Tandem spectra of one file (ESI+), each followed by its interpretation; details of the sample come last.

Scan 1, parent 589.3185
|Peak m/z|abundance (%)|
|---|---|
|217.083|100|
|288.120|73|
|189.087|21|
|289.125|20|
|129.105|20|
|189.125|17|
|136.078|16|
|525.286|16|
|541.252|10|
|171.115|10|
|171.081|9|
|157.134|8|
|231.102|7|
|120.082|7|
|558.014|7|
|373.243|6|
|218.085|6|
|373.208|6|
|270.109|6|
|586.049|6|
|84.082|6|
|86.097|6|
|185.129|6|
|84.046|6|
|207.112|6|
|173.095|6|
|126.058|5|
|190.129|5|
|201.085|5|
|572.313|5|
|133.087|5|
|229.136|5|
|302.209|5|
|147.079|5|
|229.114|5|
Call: By mass alone: 136.078 C8H10NO+, 129.105 C6H13N2O+, 120.082 C8H10N+, 86.097 C5H12N+, 84.082 C5H10N+, 84.046 C4H6NO+. Commonly read as 136.078 (tyrosine immonium), though other structures fit. Retention time: 191 s.

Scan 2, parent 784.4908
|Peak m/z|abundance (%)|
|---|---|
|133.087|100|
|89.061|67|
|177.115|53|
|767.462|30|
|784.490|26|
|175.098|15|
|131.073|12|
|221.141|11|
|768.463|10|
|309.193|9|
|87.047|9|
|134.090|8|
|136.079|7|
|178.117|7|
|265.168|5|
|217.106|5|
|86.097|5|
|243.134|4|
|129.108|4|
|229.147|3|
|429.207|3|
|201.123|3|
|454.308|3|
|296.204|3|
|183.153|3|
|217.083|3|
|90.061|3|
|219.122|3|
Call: Likely HO-PEG17-OH, OCCOCCOCCOCCOCCOCCOCCOCCOCCOCCOCCOCCOCCOCCOCCOCCOCCO (C34H70O18, [M+NH4]+). Likely class: Organooxygen compounds. Retention time: 221 s.
Ranked candidates for C34H70O18 [M+NH4]+: HO-PEG17-OH, OCCOCCOCCOCCOCCOCCOCCOCCOCCOCCOCCOCCOCCOCCOCCOCCOCCO 0.79 | none of these 0.21
Peaks: 89.061: C4H9O2+ from *CCOCCO | 133.087: C6H13O3+ from *CCOCCOCCO | 175.098: C8H15O4+ | 177.115: C8H17O4+ from *CCOCCOCCOCCO | 221.141: C10H21O5+ from *CCOCCOCCOCCOCCO | 265.168: C12H25O6+ from *CCOCCOCCOCCOCCOCCO | 309.193: C14H29O7+ from *CCOCCOCCOCCOCCOCCOCCO | 784.490: C34H74NO18+ (precursor)

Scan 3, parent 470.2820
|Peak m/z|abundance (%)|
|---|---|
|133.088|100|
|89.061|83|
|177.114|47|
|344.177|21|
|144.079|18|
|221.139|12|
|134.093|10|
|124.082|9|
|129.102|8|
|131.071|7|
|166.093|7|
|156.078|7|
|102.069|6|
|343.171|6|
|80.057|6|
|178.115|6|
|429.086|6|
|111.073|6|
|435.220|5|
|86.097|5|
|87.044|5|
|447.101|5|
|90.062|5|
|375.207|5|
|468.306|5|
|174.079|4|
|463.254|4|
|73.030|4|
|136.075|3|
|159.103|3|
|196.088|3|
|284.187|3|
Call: By mass alone: 89.061 C4H9O2+, 87.044 C4H7O2+, 86.097 C5H12N+. Commonly read as 89.061 (polyethylene glycol unit), though other structures fit. Retention time: 230 s.

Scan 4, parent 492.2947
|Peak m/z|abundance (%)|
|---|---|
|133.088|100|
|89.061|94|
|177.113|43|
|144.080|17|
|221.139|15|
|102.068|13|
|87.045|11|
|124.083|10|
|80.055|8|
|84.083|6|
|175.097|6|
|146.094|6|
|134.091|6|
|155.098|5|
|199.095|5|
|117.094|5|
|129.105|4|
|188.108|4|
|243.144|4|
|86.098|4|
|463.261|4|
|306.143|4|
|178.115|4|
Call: By mass alone: 89.061 C4H9O2+, 87.045 C4H7O2+, 84.083 C5H10N+. Commonly read as 89.061 (polyethylene glycol unit), though other structures fit. Retention time: 233 s.

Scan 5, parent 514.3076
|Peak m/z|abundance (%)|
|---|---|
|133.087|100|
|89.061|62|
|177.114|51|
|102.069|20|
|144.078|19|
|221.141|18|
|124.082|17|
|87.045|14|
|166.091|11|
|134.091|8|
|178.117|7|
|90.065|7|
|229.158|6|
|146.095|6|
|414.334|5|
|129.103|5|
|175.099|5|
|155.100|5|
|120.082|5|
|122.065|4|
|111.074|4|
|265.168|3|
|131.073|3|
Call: By mass alone: 89.061 C4H9O2+, 87.045 C4H7O2+. Commonly read as 89.061 (polyethylene glycol unit), though other structures fit. Retention time: 235 s.

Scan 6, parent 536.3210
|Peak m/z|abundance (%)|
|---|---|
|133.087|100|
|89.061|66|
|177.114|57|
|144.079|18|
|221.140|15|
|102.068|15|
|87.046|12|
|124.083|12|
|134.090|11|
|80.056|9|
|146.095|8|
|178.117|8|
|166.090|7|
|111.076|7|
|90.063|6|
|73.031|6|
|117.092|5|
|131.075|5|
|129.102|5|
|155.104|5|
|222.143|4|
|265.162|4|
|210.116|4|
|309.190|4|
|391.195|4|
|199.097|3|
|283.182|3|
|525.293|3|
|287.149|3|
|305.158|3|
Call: By mass alone: 89.061 C4H9O2+, 87.046 C4H7O2+. Commonly read as 89.061 (polyethylene glycol unit), though other structures fit. Retention time: 238 s.

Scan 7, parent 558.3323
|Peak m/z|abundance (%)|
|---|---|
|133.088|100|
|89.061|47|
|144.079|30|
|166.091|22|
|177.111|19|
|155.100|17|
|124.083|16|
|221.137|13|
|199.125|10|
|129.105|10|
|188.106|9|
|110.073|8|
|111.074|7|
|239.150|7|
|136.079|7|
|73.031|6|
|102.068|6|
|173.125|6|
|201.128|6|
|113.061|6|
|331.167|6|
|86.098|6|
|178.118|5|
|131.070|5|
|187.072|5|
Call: By mass alone: 89.061 C4H9O2+, 86.098 C5H12N+. Commonly read as 89.061 (polyethylene glycol unit), though other structures fit. Retention time: 241 s.

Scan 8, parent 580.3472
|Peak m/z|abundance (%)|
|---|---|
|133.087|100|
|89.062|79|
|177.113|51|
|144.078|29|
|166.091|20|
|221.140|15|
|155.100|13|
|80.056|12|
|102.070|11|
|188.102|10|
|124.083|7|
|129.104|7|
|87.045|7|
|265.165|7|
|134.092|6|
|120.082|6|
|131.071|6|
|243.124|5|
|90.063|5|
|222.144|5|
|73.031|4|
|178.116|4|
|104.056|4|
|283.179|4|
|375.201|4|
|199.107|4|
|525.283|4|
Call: By mass alone: 120.082 C8H10N+, 89.062 C4H9O2+, 87.045 C4H7O2+. Commonly read as 89.062 (polyethylene glycol unit), though other structures fit. Retention time: 243 s.

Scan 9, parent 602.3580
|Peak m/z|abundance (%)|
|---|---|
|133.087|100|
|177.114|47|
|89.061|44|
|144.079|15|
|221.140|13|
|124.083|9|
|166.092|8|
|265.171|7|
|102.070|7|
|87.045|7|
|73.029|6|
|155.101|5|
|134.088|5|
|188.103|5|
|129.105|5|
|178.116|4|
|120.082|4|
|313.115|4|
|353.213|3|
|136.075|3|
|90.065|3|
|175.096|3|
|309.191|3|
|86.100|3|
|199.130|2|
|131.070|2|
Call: By mass alone: 89.061 C4H9O2+, 87.045 C4H7O2+, 73.029 C3H5O2+. Commonly read as 89.061 (polyethylene glycol unit), though other structures fit. Retention time: 245 s.

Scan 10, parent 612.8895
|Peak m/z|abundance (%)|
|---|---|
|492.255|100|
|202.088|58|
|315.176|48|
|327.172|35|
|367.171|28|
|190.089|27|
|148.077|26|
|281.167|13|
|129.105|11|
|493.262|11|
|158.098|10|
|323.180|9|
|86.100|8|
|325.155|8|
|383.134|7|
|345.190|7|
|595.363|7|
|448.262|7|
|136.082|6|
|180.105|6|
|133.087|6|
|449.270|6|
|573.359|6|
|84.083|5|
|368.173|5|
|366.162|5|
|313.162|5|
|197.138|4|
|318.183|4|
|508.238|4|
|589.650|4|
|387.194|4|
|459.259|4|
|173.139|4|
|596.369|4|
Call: By mass alone: 158.098 C11H12N+, 84.083 C5H10N+. Retention time: 248 s.

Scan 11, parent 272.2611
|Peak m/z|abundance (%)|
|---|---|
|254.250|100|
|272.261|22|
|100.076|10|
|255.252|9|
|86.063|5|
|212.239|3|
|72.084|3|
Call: Likely formula C16H33NO2 ([M+H]+, ion C16H34NO2+). Retention time: 315 s.
Ranked candidates for C16H33NO2 [M+H]+: CCCCCCCCCCCCN1CCOC(O)C1 (in silico) 0.11 | none of these 0.89
Peaks: 100.076: C5H10NO+ (loss of C11H24O) | 254.250: C16H32NO+ (loss of H2O) | 272.261: C16H34NO2+ (precursor)

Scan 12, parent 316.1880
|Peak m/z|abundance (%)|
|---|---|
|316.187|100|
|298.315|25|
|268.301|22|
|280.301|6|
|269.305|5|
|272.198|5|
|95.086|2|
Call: Mass differences fit CO2 to 272.198. By mass alone: 95.086 C7H11+. Retention time: 377 s.

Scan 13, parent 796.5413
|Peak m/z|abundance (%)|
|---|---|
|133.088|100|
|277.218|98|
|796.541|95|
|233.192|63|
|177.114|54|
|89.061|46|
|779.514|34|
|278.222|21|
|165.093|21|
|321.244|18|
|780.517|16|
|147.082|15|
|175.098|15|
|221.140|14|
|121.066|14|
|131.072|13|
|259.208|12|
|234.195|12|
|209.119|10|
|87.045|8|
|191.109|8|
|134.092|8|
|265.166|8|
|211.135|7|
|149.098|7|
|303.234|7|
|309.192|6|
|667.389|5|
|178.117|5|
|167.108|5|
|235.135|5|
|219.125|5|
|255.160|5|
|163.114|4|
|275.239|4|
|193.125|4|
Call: Mass differences fit NH3 to 779.514. By mass alone: 89.061 C4H9O2+, 87.045 C4H7O2+. Commonly read as 89.061 (polyethylene glycol unit), though other structures fit. Retention time: 393 s.

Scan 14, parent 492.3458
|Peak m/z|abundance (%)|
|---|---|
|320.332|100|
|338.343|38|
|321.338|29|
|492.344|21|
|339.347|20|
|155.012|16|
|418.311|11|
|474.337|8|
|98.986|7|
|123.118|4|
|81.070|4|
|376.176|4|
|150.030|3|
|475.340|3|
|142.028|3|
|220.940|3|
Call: Probably LPE O-20:2, C25H50NO6P, as [M+H]+. Retention time: 449 s.
Peaks: 98.986: H4O4P+ | 123.118: C9H15+ | 155.012: C3H8O5P+ | 320.332: C22H42N+ (loss of C3H9O6P) | 338.343: C22H44NO+ (loss of C3H7O5P) | 418.311: C22H45NO4P+ (loss of C3H6O2) | 474.337: C25H49NO5P+ (loss of H2O) | 492.344: C25H51NO6P+ (precursor)

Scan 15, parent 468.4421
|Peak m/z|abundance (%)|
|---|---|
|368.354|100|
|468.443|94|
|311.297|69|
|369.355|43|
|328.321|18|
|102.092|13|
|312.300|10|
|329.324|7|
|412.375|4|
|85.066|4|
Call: Tentatively CCCCCCCCCCCCCCCCCC(=O)OCCN1C(C)(C)CC(O)CC1(C)C or a related isomer (C29H57NO3, [M+H]+). Likely class: Fatty Acyls. Retention time: 449 s.
Ranked candidates for C29H57NO3 [M+H]+: CCCCCCCCCCCCCCCCCC(=O)OCCN1C(C)(C)CC(O)CC1(C)C 0.63 | none of these 0.37
Peaks: 85.066: C5H9O+ | 102.092: C5H12NO+ | 311.297: C20H39O2+ (loss of C9H19NO) | 328.321: C20H42NO2+ (loss of C9H16O) | 368.354: C23H46NO2+ (loss of C6H12O) | 468.443: C29H58NO3+ (precursor)

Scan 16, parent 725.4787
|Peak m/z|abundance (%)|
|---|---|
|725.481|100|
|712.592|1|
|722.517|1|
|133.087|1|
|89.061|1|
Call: Ion formula probably C38H70NaO11+. Another ion of the same compound would help confirm this. Retention time: 461 s.

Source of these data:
Organism or sample type: Homo sapiens
Instrument: maXis
Preparation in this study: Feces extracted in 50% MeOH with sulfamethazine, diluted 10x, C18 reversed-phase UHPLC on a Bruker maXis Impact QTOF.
Treatment: no buffer
Material: feces
Clinical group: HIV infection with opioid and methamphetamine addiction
Method: C18 RP-UHPLC, Bruker maXis Impact
Extract: 50% methanol
Dataset: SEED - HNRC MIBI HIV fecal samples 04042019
